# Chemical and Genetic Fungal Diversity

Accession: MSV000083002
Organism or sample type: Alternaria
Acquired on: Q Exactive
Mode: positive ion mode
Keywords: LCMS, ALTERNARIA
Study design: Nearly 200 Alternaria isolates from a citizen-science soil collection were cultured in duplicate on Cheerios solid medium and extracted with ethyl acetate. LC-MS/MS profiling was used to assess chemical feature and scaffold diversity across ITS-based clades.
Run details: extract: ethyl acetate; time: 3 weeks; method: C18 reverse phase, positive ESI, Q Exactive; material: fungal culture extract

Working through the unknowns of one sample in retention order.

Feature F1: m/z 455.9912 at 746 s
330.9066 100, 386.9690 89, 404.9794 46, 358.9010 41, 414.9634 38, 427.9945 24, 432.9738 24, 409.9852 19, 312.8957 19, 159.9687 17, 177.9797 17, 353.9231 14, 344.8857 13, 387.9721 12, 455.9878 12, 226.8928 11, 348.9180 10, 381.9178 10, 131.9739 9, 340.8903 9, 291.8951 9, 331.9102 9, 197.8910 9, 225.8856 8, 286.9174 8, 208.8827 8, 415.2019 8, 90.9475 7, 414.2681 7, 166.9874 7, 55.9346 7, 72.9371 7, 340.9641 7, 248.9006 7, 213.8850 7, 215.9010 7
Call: Reads as inorganic or metal-containing ion.

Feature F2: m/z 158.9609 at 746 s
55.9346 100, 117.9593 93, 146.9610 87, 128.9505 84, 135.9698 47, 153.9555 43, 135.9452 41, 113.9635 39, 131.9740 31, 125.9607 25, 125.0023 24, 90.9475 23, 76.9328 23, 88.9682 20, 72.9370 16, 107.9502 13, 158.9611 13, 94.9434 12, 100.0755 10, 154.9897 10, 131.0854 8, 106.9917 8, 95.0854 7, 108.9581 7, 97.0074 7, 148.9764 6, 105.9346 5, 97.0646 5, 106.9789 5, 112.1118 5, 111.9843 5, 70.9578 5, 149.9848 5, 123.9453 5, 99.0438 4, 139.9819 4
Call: Reads as inorganic or metal-containing ion.

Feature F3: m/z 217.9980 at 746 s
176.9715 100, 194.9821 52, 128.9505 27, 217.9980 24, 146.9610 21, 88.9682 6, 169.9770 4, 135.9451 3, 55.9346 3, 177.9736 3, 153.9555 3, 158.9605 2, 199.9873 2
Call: Reads as inorganic or metal-containing ion.

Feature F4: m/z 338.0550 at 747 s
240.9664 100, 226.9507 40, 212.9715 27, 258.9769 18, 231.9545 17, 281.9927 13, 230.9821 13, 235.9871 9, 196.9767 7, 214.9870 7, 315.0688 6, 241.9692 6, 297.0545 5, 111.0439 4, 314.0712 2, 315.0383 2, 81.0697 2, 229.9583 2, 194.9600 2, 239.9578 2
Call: Reads as inorganic or metal-containing ion.

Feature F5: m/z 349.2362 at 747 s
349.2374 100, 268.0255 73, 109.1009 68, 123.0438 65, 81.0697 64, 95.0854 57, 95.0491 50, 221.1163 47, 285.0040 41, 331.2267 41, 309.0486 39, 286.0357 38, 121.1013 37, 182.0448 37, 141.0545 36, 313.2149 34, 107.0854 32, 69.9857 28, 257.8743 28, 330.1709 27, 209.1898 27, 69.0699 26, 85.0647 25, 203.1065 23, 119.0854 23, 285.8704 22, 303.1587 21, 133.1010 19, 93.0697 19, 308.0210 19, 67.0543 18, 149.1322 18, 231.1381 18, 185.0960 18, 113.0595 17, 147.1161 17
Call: Neutral losses: H2O to 331.2267, 2 H2O to 313.2149. The ion is C21H33O4+.
Candidates for C21H32O4 [M+H]+, with the chance of each: ACTG-toxin A, CC(C)=CCCC(C)C1=CCC(C)(O)C1CC1=C(O)C(O)CCC1=O: 0.21; Tricycloalternarene 1a, CC(CO)CCCC(C)C1=CCC2(C)OC3=C(CC12)C(=O)CCC3O: 0.08; Tricycloalternarene I, CC(C)=CCCC(C)(O)C1CCC2(C)OC3=C(CC12)C(=O)C(O)CC3: 0.06; Tricycloalternarene 1b, CC(CO)CCCC(C)C1=CCC2(C)OC3=C(CC12)C(=O)C(O)CC3: 0.06; Tricycloalternarene c, CC(C)=CCCC(C)(O)C1CCC2(C)OC3=C(CC12)C(=O)CCC3O: 0.03; not listed: 0.56

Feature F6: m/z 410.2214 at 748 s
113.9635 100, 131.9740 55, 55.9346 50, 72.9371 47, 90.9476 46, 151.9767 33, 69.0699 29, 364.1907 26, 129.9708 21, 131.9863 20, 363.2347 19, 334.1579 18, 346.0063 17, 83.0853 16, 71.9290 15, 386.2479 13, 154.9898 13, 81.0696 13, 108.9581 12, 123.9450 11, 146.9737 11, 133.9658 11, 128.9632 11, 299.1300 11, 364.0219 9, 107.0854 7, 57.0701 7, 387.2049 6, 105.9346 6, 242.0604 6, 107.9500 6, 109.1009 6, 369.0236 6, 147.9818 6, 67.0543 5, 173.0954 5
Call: Small ions: 109.1009 C8H13+, 107.0854 C8H11+, 83.0853 C6H11+, 81.0696 C6H9+, 69.0699 C5H9+, 67.0543 C5H7+, 57.0701 C4H9+. Formula: undetermined. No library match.

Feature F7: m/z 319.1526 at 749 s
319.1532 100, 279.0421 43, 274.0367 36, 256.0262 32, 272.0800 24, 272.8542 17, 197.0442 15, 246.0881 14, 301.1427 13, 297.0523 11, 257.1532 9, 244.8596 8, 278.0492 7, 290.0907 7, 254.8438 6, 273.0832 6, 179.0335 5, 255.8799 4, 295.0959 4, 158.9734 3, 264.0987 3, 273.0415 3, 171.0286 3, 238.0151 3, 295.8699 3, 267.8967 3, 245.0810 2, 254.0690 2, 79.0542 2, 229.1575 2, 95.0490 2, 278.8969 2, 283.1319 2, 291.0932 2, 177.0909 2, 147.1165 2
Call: Neutral losses: H2O to 301.1427. The ion is C18H23O5+. This scan alone may not settle the call. Some main peaks are unassigned, so the spectrum may be mixed.

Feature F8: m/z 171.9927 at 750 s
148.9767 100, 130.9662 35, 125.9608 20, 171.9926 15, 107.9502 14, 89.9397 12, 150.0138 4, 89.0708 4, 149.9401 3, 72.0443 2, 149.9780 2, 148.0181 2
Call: Reads as inorganic or metal-containing ion.

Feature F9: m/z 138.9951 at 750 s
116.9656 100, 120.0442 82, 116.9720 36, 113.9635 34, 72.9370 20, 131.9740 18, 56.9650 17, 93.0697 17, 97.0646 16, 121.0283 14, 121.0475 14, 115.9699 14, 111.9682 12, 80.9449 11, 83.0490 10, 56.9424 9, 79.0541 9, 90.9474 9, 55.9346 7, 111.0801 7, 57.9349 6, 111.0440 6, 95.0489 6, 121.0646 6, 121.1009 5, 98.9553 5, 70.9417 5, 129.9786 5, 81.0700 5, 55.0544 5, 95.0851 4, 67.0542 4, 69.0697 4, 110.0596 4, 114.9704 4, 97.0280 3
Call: Reads as inorganic or metal-containing ion.
